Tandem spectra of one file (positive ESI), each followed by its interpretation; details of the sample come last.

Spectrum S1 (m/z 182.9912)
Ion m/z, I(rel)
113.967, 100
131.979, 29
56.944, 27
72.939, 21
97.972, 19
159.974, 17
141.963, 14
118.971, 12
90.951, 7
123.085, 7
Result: Likely inorganic or metal-containing ion. Confidence 0.80. tR 7.0 min.

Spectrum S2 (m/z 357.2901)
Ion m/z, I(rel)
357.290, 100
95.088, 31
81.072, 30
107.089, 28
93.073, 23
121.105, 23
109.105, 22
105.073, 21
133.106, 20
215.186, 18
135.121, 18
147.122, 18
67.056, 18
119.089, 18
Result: Formula: undetermined. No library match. tR 7.0 min.

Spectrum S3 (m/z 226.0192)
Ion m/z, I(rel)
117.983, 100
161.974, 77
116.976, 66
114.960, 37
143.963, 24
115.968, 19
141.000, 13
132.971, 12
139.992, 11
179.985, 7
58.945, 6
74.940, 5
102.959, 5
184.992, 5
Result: Likely inorganic or metal-containing ion. Confidence 0.80. tR 7.3 min.

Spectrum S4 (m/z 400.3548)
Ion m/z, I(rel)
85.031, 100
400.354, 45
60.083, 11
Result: The ion is C25H47NNaO+. This ion alone may not settle the call. Some main peaks are unassigned, so the spectrum may be mixed. tR 7.2 min.

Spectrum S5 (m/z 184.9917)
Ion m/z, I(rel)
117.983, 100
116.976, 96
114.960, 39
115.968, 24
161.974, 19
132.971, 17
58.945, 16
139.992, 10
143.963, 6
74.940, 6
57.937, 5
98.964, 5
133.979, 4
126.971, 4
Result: Likely inorganic or metal-containing ion. Confidence 0.80. tR 7.1 min.

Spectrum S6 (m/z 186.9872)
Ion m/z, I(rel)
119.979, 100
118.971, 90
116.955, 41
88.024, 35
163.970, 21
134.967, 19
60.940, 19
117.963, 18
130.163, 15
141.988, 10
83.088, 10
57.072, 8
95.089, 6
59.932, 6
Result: Likely inorganic or metal-containing ion. Confidence 0.80. tR 7.1 min.

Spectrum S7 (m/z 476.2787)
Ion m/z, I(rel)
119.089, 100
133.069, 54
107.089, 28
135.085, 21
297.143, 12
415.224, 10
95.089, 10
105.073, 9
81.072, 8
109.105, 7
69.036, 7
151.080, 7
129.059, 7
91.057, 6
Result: Tentative composition C23H43NO7P+. This scan alone may not settle the call. Some main peaks are unassigned, so the spectrum may be mixed. tR 6.8 min.

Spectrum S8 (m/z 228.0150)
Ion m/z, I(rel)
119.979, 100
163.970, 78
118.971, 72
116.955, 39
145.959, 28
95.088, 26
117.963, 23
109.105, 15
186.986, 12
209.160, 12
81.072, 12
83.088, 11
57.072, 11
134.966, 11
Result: Likely inorganic or metal-containing ion. Confidence 0.80. tR 7.1 min.

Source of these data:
Organism or sample type: Mus musculus
Instrument: Q Exactive
Study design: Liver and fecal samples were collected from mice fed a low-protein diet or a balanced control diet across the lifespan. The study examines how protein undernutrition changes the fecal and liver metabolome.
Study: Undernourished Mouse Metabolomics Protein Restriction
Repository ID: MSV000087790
